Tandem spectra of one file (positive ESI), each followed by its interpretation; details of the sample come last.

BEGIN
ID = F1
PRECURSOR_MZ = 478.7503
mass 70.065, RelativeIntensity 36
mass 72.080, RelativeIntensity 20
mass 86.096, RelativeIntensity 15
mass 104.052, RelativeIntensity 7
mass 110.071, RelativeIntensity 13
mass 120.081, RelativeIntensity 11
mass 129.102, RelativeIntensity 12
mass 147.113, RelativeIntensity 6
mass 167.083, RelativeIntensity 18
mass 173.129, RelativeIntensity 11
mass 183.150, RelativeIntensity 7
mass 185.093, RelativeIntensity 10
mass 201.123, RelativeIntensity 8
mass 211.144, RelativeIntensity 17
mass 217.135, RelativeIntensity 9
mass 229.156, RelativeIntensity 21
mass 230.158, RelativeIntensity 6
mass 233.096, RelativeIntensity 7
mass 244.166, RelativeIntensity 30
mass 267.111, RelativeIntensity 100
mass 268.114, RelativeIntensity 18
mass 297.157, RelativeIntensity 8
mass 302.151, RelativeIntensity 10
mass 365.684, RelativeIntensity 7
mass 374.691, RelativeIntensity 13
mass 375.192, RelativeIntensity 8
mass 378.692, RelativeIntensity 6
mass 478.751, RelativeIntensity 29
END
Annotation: Fragments with one fitting formula: 173.129 C8H17N2O2+, 129.102 C6H13N2O+, 110.071 C5H8N3+, 86.096 C5H12N+, 70.065 C4H8N+. Observed at 237 s.

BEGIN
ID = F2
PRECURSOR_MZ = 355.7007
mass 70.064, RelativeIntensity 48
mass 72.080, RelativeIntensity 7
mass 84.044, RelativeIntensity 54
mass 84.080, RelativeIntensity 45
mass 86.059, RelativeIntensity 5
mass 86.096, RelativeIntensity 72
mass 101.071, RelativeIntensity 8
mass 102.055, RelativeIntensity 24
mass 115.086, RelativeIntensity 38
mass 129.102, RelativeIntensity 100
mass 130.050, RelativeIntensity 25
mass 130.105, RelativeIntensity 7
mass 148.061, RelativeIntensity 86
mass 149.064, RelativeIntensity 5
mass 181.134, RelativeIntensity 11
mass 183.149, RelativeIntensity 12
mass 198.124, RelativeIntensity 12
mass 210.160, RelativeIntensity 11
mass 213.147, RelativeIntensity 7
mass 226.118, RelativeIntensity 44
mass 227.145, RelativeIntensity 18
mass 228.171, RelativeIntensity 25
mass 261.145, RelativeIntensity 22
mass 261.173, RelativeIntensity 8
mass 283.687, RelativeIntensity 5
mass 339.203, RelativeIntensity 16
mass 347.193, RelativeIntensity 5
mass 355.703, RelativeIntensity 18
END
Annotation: Fragments with one fitting formula: 148.061 C5H10NO4+, 130.050 C5H8NO3+, 129.102 C6H13N2O+, 115.086 C5H11N2O+, 102.055 C4H8NO2+, 101.071 C4H9N2O+, 86.096 C5H12N+, 84.080 C5H10N+, 84.044 C4H6NO+, 72.080 C4H10N+. Observed at 187 s.

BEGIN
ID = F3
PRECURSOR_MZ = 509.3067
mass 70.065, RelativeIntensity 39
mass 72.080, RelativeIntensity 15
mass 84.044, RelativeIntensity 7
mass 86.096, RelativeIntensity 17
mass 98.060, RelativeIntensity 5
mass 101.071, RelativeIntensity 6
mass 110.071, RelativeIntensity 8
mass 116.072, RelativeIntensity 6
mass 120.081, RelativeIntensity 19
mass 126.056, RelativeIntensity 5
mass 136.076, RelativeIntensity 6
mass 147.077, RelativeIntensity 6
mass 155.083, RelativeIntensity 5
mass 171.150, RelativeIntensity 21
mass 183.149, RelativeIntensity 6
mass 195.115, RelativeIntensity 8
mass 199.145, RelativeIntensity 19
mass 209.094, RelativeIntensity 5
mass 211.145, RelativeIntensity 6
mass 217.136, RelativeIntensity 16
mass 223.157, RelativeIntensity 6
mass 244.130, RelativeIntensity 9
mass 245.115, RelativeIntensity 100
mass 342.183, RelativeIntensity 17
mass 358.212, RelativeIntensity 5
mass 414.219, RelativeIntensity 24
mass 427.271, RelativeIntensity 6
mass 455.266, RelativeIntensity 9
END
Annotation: Fragments with one fitting formula: 147.077 C5H11N2O3+, 136.076 C8H10NO+, 110.071 C5H8N3+, 101.071 C4H9N2O+, 98.060 C5H8NO+, 86.096 C5H12N+, 84.044 C4H6NO+, 72.080 C4H10N+, 70.065 C4H8N+. Observed at 359 s.

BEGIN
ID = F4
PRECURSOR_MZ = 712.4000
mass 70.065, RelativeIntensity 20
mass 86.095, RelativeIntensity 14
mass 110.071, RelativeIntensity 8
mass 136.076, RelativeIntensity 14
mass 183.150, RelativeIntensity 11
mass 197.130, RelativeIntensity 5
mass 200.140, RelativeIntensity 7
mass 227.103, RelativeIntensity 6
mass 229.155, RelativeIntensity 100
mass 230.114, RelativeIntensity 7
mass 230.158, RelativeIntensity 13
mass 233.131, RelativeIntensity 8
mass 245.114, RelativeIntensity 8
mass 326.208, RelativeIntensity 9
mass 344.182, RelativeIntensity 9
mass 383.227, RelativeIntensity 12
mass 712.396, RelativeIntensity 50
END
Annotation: Fragments with one fitting formula: 136.076 C8H10NO+, 110.071 C5H8N3+. Observed at 466 s.

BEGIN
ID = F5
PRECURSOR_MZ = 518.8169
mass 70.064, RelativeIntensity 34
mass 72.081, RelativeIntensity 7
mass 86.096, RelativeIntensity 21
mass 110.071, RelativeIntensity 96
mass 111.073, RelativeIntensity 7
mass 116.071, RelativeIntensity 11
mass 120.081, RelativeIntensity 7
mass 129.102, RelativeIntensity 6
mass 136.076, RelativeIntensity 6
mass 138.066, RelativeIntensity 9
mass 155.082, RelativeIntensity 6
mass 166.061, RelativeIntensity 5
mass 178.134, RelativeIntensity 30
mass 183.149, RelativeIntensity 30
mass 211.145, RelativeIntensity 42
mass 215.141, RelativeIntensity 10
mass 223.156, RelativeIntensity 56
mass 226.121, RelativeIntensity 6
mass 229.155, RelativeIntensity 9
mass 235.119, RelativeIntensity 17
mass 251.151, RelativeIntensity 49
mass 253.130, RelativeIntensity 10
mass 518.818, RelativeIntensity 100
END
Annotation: Fragments with one fitting formula: 138.066 C6H8N3O+, 136.076 C8H10NO+, 116.071 C5H10NO2+, 110.071 C5H8N3+, 86.096 C5H12N+, 72.081 C4H10N+. Observed at 338 s.

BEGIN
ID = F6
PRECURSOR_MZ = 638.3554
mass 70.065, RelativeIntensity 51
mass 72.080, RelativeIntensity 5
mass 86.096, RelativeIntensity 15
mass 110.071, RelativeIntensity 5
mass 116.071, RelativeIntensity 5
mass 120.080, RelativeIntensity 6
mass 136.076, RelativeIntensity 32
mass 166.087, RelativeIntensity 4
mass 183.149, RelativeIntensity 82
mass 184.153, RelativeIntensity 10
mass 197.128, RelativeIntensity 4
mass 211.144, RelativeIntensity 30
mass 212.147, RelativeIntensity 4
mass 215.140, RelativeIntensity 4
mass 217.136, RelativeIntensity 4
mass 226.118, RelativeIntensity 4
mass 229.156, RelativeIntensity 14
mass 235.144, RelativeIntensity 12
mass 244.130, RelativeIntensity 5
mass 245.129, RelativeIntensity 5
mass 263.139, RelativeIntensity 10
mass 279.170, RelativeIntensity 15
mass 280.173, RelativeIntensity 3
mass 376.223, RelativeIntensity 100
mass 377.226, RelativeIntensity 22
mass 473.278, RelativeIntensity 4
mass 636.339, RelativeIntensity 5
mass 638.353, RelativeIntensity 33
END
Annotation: C34H48N5O7+; most likely C34H47N5O7 as [M+H]+. No structure assigned. Likely class: Carboxylic acids and derivatives. Observed at 370 s.
Chance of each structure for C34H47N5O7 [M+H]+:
  CC(C)CC(NC(=O)C1CCCN1C(=O)C(NC(=O)C(N)Cc1ccc(O)cc1)C(C)C)C(=O)NC(Cc1ccccc1)C(=O)O (in silico), p=8%
  CCC(C)C(NC(=O)C1CCCN1C(=O)C(NC(=O)C(N)Cc1ccc(O)cc1)C(C)C)C(=O)NC(Cc1ccccc1)C(=O)O (in silico), p=5%
  not listed, p=87%
Annotated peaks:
  70.065 = C4H8N+
  72.080 = C4H10N+
  86.096 = C5H12N+
  110.071 = C5H8N3+
  116.071 = C5H10NO2+
  136.076 = C8H10NO+
  166.087 = C9H12NO2+
  197.128 = C10H17N2O2+
  211.144 = C11H19N2O2+
  229.156 = C11H21N2O3+
  235.144 = C13H19N2O2+
  244.130 = C10H18N3O4+
  245.129 = C14H17N2O2+
  263.139 = C14H19N2O3+
  279.170 = C15H23N2O3+
  376.223 = C20H30N3O4+
  638.353 = C34H48N5O7+ (precursor)

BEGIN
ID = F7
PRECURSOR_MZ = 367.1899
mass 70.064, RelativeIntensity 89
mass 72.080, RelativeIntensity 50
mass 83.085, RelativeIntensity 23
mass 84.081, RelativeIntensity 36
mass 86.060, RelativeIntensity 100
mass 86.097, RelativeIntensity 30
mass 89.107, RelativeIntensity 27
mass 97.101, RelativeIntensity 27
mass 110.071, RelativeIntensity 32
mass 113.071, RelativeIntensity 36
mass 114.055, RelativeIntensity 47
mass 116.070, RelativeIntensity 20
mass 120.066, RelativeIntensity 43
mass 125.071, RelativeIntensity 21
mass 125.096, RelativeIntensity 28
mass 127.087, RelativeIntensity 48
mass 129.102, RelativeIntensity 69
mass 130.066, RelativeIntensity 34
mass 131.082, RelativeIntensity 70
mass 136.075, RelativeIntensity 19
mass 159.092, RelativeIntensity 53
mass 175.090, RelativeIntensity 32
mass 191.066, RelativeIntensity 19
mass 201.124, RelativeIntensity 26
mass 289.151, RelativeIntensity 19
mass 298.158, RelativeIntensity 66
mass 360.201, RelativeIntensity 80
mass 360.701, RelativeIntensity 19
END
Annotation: Fragments with one fitting formula: 159.092 C10H11N2+, 136.075 C8H10NO+, 131.082 C5H11N2O2+, 130.066 C9H8N+, 129.102 C6H13N2O+, 127.087 C6H11N2O+, 125.096 C8H13O+, 125.071 C6H9N2O+, 116.070 C5H10NO2+, 114.055 C5H8NO2+, 113.071 C5H9N2O+, 110.071 C5H8N3+, 97.101 C7H13+, 89.107 C4H13N2+, 86.097 C5H12N+, 86.060 C4H8NO+, 84.081 C5H10N+, 83.085 C6H11+, 72.080 C4H10N+. Observed at 226 s.

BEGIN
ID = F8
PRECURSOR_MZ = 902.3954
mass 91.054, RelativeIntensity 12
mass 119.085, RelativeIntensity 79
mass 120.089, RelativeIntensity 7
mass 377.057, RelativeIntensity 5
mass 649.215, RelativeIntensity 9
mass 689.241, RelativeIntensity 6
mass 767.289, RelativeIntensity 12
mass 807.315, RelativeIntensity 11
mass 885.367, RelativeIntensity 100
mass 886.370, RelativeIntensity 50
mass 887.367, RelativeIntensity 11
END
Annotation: Ion formula probably C53H62NO8P2+. This ion alone may not settle the call. Observed at 1080 s.
Annotated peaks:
  91.054 = C7H7+
  119.085 = C9H11+
  377.057 = C21H14O5P+
  649.215 = C42H34O5P+
  767.289 = C44H49O8P2+
  885.367 = C53H59O8P2+ (NH3 lost)

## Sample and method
Organism or sample type: Burkholderia
Mass spectrometer: impact
Preparation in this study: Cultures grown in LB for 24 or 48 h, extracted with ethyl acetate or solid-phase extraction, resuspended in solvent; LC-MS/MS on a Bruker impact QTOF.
Extract: solid-phase extraction
Time: 24 h
Medium: LB
Strain: Burkholderia dolosa AU1058
Data set: Burkholderia trimethoprim LB
